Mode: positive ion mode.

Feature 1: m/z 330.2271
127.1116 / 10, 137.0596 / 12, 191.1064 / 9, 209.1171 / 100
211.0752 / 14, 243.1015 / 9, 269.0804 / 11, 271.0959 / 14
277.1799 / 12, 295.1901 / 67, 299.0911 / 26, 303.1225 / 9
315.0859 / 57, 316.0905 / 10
C17H32NO5+; most likely C17H28O5 as [M+NH4]+. No structure assigned. Much of the strong signal is not assigned to this ion. Retention 257 s.

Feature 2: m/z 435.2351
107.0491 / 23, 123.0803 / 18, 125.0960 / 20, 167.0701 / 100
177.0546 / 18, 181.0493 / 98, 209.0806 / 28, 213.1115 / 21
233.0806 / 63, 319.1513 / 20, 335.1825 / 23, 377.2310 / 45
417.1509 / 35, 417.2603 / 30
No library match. Ranked ion formulas (unconfirmed): C22H36NaO7+ (score 0.21, explains 78%). Small ions: 125.0960 C8H13O+, 123.0803 C8H11O+, 107.0491 C7H7O+. Retention 255 s.

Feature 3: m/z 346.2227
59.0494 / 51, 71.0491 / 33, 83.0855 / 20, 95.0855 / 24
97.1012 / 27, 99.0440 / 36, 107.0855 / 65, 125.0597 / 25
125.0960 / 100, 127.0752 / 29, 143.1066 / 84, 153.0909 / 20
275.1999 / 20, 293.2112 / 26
C17H32NO6+; most likely C17H28O6 as [M+NH4]+. No structure assigned. (p = 0.84). Retention 229 s.
Assigned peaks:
- 59.0494 C3H7O+
- 71.0491 C4H7O+
- 83.0855 C6H11+
- 95.0855 C7H11+
- 97.1012 C7H13+
- 99.0440 C5H7O2+
- 107.0855 C8H11+
- 125.0597 C7H9O2+
- 125.0960 C8H13O+
- 127.0752 C7H11O2+
- 143.1066 C8H15O2+
- 153.0909 C9H13O2+

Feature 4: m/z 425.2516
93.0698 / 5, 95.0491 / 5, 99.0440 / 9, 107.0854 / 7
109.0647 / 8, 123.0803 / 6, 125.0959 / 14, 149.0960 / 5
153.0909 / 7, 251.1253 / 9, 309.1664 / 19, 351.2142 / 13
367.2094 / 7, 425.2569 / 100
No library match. No confident formula. Small ions: 153.0909 C9H13O2+, 149.0960 C10H13O+, 125.0959 C8H13O+, 123.0803 C8H11O+, 109.0647 C7H9O+, 107.0854 C8H11+, 99.0440 C5H7O2+, 95.0491 C6H7O+, 93.0698 C7H9+. Retention 237 s.

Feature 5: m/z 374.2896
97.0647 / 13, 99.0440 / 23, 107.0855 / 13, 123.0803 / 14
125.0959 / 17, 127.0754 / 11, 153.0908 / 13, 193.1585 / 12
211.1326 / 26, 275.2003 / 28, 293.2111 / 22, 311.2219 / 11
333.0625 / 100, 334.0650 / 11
C20H40NO5+; most likely C20H36O5 as [M+NH4]+. No structure assigned. This scan alone may not settle the call. (p = 0.81). Retention 230 s.
Assigned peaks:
- 97.0647 C6H9O+
- 99.0440 C5H7O2+
- 107.0855 C8H11+
- 123.0803 C8H11O+
- 125.0959 C8H13O+
- 127.0754 C7H11O2+
- 153.0908 C9H13O2+
- 193.1585 C13H21O+
- 275.2003 C18H27O2+ loss of C2H13NO3
- 293.2111 C18H29O3+ loss of C2H11NO2
- 311.2219 C18H31O4+ loss of C2H9NO

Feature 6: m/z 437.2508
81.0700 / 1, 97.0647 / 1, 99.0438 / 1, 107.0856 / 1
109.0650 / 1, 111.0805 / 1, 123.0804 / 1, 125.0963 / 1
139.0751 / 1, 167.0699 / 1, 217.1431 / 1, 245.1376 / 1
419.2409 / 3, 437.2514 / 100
C22H38NaO7+; most likely C22H38O7 as [M+Na]+. No structure assigned. (p = 0.83). Retention 242 s.
Assigned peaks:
- 81.0700 C6H9+
- 97.0647 C6H9O+
- 99.0438 C5H7O2+
- 107.0856 C8H11+
- 109.0650 C7H9O+
- 111.0805 C7H11O+
- 123.0804 C8H11O+
- 125.0963 C8H13O+
- 139.0751 C8H11O2+
- 167.0699 C9H11O3+
- 217.1431 C11H21O4+
- 245.1376 C12H21O5+
- 419.2409 C22H36NaO6+ loss of H2O
- 437.2514 C22H38NaO7+ precursor

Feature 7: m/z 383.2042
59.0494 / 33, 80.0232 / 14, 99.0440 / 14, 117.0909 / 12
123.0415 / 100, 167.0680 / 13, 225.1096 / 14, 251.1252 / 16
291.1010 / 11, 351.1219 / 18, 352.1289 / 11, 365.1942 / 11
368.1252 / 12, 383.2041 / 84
Ion formula probably C18H32NaO7+. This ion alone may not settle the call. (p = 0.78). Retention 246 s.
Assigned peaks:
- 59.0494 C3H7O+
- 99.0440 C5H7O2+
- 117.0909 C6H13O2+
- 123.0415 C5H8NaO2+
- 167.0680 C7H12NaO3+
- 225.1096 C10H18NaO4+
- 251.1252 C12H20NaO4+
- 365.1942 C18H30NaO6+ loss of H2O
- 383.2041 C18H32NaO7+ precursor

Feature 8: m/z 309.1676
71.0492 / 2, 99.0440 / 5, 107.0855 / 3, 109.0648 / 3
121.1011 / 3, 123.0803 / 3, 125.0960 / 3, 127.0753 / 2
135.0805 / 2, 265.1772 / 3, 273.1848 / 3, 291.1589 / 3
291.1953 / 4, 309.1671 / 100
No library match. No confident formula. Losses from the precursor: CO2 to 265.1772. Small ions: 127.0753 C7H11O2+, 125.0960 C8H13O+, 123.0803 C8H11O+, 121.1011 C9H13+, 109.0648 C7H9O+, 107.0855 C8H11+, 99.0440 C5H7O2+, 71.0492 C4H7O+. Retention 238 s.

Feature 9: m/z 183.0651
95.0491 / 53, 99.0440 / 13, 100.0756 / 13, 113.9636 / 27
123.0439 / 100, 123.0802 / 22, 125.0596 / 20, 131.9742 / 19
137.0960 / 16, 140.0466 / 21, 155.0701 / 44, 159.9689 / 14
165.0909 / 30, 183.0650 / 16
[M+H]+ of C9H10O4; a weak lead is Syringaldehyde, COc1cc(C=O)cc(OC)c1O or something close to it. (p = 0.56). Retention 232 s.
Assigned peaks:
- 95.0491 C6H7O+ loss of C3H4O3
- 99.0440 C5H7O2+ loss of C4H4O2
- 123.0439 C7H7O2+ loss of C2H4O2
- 125.0596 C7H9O2+ loss of C2H2O2
- 140.0466 C7H8O3+•
- 155.0701 C8H11O3+ loss of CO
- 183.0650 C9H11O4+ precursor
Ranked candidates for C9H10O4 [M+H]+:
- Syringaldehyde, COc1cc(C=O)cc(OC)c1O: 0.35
- methyl 3,9-dioxatricyclo[6.1.0.02,4]non-6-ene-4-carboxylate, COC(=O)C12CC=CC3OC3C1O2: 0.06
- something else: 0.59

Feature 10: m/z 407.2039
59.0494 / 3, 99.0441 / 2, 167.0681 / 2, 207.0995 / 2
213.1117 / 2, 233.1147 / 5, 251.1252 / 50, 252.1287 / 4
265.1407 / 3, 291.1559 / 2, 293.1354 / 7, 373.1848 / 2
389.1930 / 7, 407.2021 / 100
Ion formula probably C20H32NaO7+. This scan alone may not settle the call. (p = 0.79). Retention 244 s.
Assigned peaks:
- 59.0494 C3H7O+
- 167.0681 C7H12NaO3+
- 233.1147 C12H18NaO3+
- 251.1252 C12H20NaO4+
- 265.1407 C13H22NaO4+
- 291.1559 C15H24NaO4+
- 293.1354 C14H22NaO5+
- 389.1930 C20H30NaO6+ loss of H2O
- 407.2021 C20H32NaO7+ precursor

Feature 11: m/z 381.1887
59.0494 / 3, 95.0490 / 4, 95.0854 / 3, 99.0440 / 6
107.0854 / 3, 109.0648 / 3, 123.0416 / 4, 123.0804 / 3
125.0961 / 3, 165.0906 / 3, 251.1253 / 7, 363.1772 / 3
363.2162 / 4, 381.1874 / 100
Ion formula probably C18H30NaO7+. (p = 0.58). Retention 253 s.
Assigned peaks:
- 59.0494 C3H7O+
- 95.0490 C6H7O+
- 95.0854 C7H11+
- 99.0440 C5H7O2+
- 107.0854 C8H11+
- 109.0648 C7H9O+
- 123.0416 C5H8NaO2+
- 123.0804 C8H11O+
- 125.0961 C8H13O+
- 165.0906 C10H13O2+
- 251.1253 C12H20NaO4+
- 363.1772 C18H28NaO6+ loss of H2O
- 381.1874 C18H30NaO7+ precursor

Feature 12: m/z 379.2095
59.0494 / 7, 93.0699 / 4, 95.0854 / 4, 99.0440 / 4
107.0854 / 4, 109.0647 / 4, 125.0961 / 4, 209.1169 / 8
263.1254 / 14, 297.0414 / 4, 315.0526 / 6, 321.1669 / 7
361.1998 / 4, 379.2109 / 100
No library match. No confident formula. Losses from the precursor: H2O to 361.1998. Small ions: 125.0961 C8H13O+, 109.0647 C7H9O+, 107.0854 C8H11+, 99.0440 C5H7O2+, 95.0854 C7H11+, 93.0699 C7H9+, 59.0494 C3H7O+. Retention 237 s.

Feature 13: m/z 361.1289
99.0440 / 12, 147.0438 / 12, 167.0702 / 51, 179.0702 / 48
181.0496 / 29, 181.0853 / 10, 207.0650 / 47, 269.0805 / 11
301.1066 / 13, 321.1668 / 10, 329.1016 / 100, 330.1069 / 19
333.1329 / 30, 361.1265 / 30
C19H21O7+; most likely C19H20O7 as [M+H]+. No structure assigned. (p = 0.75). Retention 253 s.
Assigned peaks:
- 99.0440 C5H7O2+
- 147.0438 C9H7O2+
- 167.0702 C9H11O3+
- 179.0702 C10H11O3+
- 181.0496 C9H9O4+
- 181.0853 C10H13O3+
- 207.0650 C11H11O4+
- 269.0805 C16H13O4+ loss of C3H8O3
- 301.1066 C17H17O5+ loss of C2H4O2
- 329.1016 C18H17O6+ loss of CH4O
- 333.1329 C18H21O6+ loss of CO
- 361.1265 C19H21O7+ precursor

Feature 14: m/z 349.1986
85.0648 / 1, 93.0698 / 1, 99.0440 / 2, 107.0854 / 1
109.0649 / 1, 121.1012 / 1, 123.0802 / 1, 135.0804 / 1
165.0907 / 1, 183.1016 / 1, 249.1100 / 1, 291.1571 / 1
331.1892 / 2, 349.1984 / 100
Ion formula probably C18H30NaO5+. This scan alone may not settle the call. (p = 0.80). Retention 240 s.
Assigned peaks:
- 85.0648 C5H9O+
- 93.0698 C7H9+
- 99.0440 C5H7O2+
- 107.0854 C8H11+
- 109.0649 C7H9O+
- 121.1012 C9H13+
- 123.0802 C8H11O+
- 135.0804 C9H11O+
- 165.0907 C10H13O2+
- 183.1016 C10H15O3+
- 249.1100 C12H18NaO4+
- 291.1571 C15H24NaO4+ loss of C3H6O
- 349.1984 C18H30NaO5+ precursor

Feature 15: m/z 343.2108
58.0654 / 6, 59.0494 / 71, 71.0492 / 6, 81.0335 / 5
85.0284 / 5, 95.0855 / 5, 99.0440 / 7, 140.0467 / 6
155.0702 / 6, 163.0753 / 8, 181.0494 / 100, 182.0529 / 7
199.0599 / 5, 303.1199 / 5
C18H31O6+; most likely C18H30O6 as [M+H]+. No structure assigned. This scan alone may not settle the call. (p = 0.75). Retention 243 s.
Assigned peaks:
- 59.0494 C3H7O+
- 71.0492 C4H7O+
- 81.0335 C5H5O+
- 85.0284 C4H5O2+
- 95.0855 C7H11+
- 99.0440 C5H7O2+
- 155.0702 C8H11O3+
- 163.0753 C10H11O2+
- 181.0494 C9H9O4+
- 199.0599 C9H11O5+

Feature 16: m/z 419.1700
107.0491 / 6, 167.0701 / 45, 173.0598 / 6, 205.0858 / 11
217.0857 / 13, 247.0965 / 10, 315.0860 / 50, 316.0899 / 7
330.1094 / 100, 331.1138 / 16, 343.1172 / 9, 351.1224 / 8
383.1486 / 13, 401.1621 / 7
Likely syringaresinol, COc1cc(C2OCC3C(c4cc(OC)c(O)c(OC)c4)OCC23)cc(OC)c1O or a close isomer (C22H26O8, [M+H]+). (p = 0.80). Retention 243 s.
Assigned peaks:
- 107.0491 C7H7O+
- 167.0701 C9H11O3+
- 173.0598 C11H9O2+
- 205.0858 C12H13O3+
- 217.0857 C13H13O3+
- 247.0965 C14H15O4+
- 315.0860 C17H15O6+
- 330.1094 C18H18O6+•
- 343.1172 C19H19O6+ loss of C3H8O2
- 351.1224 C21H19O5+ loss of CH8O3
- 383.1486 C22H23O6+ loss of 2 H2O
Ranked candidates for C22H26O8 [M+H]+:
- syringaresinol, COc1cc(C2OCC3C(c4cc(OC)c(O)c(OC)c4)OCC23)cc(OC)c1O: 0.34
- something else: 0.66

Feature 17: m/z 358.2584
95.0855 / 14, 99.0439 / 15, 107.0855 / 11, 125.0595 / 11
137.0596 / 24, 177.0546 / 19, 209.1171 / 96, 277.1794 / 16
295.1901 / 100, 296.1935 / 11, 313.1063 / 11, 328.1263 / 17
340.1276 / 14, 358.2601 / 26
C19H36NO5+; most likely C19H32O5 as [M+NH4]+. No structure assigned. This scan alone may not settle the call. (p = 0.87). Retention 256 s.
Assigned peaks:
- 95.0855 C7H11+
- 99.0439 C5H7O2+
- 107.0855 C8H11+
- 125.0595 C7H9O2+
- 137.0596 C8H9O2+
- 177.0546 C10H9O3+
- 277.1794 C17H25O3+ loss of C2H11NO2
- 295.1901 C17H27O4+ loss of C2H9NO
- 358.2601 C19H36NO5+ precursor

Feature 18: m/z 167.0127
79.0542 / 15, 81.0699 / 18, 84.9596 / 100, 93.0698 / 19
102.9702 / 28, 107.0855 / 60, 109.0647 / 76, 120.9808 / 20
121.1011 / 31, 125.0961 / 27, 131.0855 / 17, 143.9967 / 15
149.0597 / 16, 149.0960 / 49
Likely inorganic or metal-containing ion. This scan alone may not settle the call. (p = 0.78). Retention 247 s.

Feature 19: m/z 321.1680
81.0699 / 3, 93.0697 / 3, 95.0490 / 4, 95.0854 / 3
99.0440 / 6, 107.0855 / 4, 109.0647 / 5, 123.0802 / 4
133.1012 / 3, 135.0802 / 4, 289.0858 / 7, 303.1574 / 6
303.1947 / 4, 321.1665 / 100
Ion formula probably C16H26NaO5+. This ion alone may not settle the call. (p = 0.58). Retention 255 s.
Assigned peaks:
- 81.0699 C6H9+
- 93.0697 C7H9+
- 95.0490 C6H7O+
- 95.0854 C7H11+
- 99.0440 C5H7O2+
- 107.0855 C8H11+
- 109.0647 C7H9O+
- 123.0802 C8H11O+
- 133.1012 C10H13+
- 135.0802 C9H11O+
- 303.1574 C16H24NaO4+ loss of H2O
- 321.1665 C16H26NaO5+ precursor

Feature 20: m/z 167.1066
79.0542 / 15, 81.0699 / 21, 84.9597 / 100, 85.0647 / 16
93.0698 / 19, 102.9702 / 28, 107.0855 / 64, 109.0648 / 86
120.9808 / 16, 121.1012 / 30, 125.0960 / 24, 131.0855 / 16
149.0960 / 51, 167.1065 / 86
Composition C10H15O2+; not identified further. (p = 1.00). Retention 246 s.
Assigned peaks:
- 79.0542 C6H7+ loss of C4H8O2
- 81.0699 C6H9+ loss of C4H6O2
- 85.0647 C5H9O+ loss of C5H6O
- 93.0698 C7H9+ loss of C3H6O2
- 107.0855 C8H11+ loss of C2H4O2
- 109.0648 C7H9O+ loss of C3H6O
- 121.1012 C9H13+ loss of CH2O2
- 125.0960 C8H13O+ loss of C2H2O
- 131.0855 C10H11+ loss of 2 H2O
- 149.0960 C10H13O+ loss of H2O
- 167.1065 C10H15O2+ precursor

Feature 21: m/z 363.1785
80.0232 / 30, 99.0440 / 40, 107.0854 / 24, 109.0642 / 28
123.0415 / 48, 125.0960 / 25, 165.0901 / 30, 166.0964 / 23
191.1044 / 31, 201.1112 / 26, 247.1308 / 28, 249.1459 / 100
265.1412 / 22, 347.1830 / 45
Ion formula probably C18H28NaO6+. This ion alone may not settle the call. (p = 0.62). Retention 249 s.
Assigned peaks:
- 99.0440 C5H7O2+
- 107.0854 C8H11+
- 109.0642 C7H9O+
- 123.0415 C5H8NaO2+
- 125.0960 C8H13O+
- 165.0901 C10H13O2+
- 191.1044 C10H16NaO2+
- 201.1112 C10H17O4+
- 247.1308 C13H20NaO3+
- 249.1459 C13H22NaO3+
- 265.1412 C13H22NaO4+ loss of C5H6O2

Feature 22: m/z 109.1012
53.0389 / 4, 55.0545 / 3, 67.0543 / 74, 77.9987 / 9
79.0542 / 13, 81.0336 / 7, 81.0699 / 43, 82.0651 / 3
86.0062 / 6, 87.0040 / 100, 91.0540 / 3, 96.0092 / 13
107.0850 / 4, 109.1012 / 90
Composition C8H13+; not identified further. May be an in-source fragment. (p = 1.00). Retention 242 s.
Assigned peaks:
- 53.0389 C4H5+ loss of C4H8
- 67.0543 C5H7+ loss of C3H6
- 79.0542 C6H7+ loss of C2H6
- 81.0699 C6H9+ loss of C2H4
- 109.1012 C8H13+ precursor

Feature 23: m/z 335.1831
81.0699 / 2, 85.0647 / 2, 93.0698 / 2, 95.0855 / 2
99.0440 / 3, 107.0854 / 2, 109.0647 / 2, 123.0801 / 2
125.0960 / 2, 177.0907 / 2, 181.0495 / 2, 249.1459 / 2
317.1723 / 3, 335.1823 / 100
Ion formula probably C17H28NaO5+. (p = 0.68). Retention 236 s.
Assigned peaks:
- 81.0699 C6H9+
- 85.0647 C5H9O+
- 93.0698 C7H9+
- 95.0855 C7H11+
- 99.0440 C5H7O2+
- 107.0854 C8H11+
- 109.0647 C7H9O+
- 123.0801 C8H11O+
- 125.0960 C8H13O+
- 177.0907 C11H13O2+
- 181.0495 C9H9O4+
- 249.1459 C13H22NaO3+ loss of C4H6O2
- 317.1723 C17H26NaO4+ loss of H2O
- 335.1823 C17H28NaO5+ precursor
Ranked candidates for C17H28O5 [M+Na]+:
- Arteether, CCOC1OC2OC3(C)CCC4C(C)CCC(C1C)C24OO3: 0.35
- CC(=O)OC1C(C(C)CO)CCC2(C)OC2CCC2(C)OC12: 0.05
- something else: 0.60

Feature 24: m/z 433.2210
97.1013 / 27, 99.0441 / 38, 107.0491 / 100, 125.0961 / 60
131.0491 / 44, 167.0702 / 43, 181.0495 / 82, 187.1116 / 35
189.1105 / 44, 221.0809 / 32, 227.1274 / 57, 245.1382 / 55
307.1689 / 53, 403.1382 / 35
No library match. Ranked ion formulas (unconfirmed): C24H33O7+ (score 0.37, explains 90%). Small ions: 167.0702 C9H11O3+, 125.0961 C8H13O+, 107.0491 C7H7O+, 99.0441 C5H7O2+, 97.1013 C7H13+. Retention 244 s.

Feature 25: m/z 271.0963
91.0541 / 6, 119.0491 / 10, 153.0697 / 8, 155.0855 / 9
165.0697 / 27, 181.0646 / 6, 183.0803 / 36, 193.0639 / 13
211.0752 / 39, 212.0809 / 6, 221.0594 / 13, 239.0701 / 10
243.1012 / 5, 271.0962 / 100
[M+H]+ of C16H14O4; a weak lead is COc1cc(C=Cc2ccc(O)c(C=O)c2)ccc1O or something close to it. Class: Stilbenes. (p = 0.51). Retention 255 s.
Assigned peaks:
- 91.0541 C7H7+
- 119.0491 C8H7O+
- 153.0697 C12H9+
- 155.0855 C12H11+
- 165.0697 C13H9+
- 181.0646 C13H9O+ loss of C3H6O3
- 183.0803 C13H11O+ loss of C3H4O3
- 193.0639 C14H9O+ loss of C2H6O3
- 211.0752 C14H11O2+ loss of C2H4O2
- 221.0594 C15H9O2+ loss of CH6O2
- 239.0701 C15H11O3+ loss of CH4O
- 243.1012 C15H15O3+ loss of CO
- 271.0962 C16H15O4+ precursor
Ranked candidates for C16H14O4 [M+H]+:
- COc1cc(C=Cc2ccc(O)c(C=O)c2)ccc1O: 0.12
- COc1cc(C=Cc2ccc(O)cc2)cc(C=O)c1O (in silico): 0.05
- something else: 0.83

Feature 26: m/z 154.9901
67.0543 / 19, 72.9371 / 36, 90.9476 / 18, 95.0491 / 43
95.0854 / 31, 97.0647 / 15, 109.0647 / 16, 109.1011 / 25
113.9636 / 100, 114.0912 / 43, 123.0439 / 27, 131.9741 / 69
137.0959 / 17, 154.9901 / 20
Probably not a sample metabolite as such: iron adduct ion, FeC4H7N2O+. This scan alone may not settle the call. (p = 0.87). Retention 230 s.

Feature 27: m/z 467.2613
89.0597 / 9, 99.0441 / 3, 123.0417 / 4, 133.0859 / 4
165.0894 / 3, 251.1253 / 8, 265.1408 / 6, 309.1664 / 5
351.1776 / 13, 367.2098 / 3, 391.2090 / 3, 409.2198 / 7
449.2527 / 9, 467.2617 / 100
C23H40NaO8+; most likely C23H40O8 as [M+Na]+. No structure assigned. (p = 0.81). Retention 248 s.
Assigned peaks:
- 89.0597 C4H9O2+
- 99.0441 C5H7O2+
- 123.0417 C5H8NaO2+
- 133.0859 C6H13O3+
- 165.0894 C8H14NaO2+
- 251.1253 C12H20NaO4+
- 265.1408 C13H22NaO4+
- 309.1664 C15H26NaO5+
- 351.1776 C17H28NaO6+
- 367.2098 C18H32NaO6+
- 391.2090 C20H32NaO6+ loss of C3H8O2
- 409.2198 C20H34NaO7+ loss of C3H6O
- 467.2617 C23H40NaO8+ precursor

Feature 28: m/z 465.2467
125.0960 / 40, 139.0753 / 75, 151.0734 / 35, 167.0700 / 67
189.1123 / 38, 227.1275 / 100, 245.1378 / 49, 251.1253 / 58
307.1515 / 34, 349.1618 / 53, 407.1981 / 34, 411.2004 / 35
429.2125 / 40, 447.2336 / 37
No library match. Ranked ion formulas (unconfirmed): C23H38NaO8+ (score 0.16, explains 87%). Small ions: 139.0753 C8H11O2+, 125.0960 C8H13O+. Retention 257 s.

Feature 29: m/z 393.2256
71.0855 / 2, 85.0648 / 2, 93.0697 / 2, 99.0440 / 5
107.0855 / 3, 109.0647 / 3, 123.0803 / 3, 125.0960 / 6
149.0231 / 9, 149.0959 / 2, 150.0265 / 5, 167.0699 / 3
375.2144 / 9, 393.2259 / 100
Ion formula probably C22H33O6+. (p = 0.72). Retention 252 s.
Assigned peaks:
- 71.0855 C5H11+
- 85.0648 C5H9O+
- 93.0697 C7H9+
- 99.0440 C5H7O2+
- 107.0855 C8H11+
- 109.0647 C7H9O+
- 123.0803 C8H11O+
- 125.0960 C8H13O+
- 149.0231 C8H5O3+
- 149.0959 C10H13O+
- 167.0699 C9H11O3+
- 393.2259 C22H33O6+ precursor

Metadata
Source given for the study: built environment
Instrument: Q Exactive
Study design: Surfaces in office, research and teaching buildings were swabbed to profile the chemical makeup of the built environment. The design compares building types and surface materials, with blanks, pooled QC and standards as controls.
Extract: 50% ethanol
Material: metal surface swab
Method: C18 positive ESI Q Exactive Plus
Surface location: elevator_DoorClose
Setting: teaching building
Study: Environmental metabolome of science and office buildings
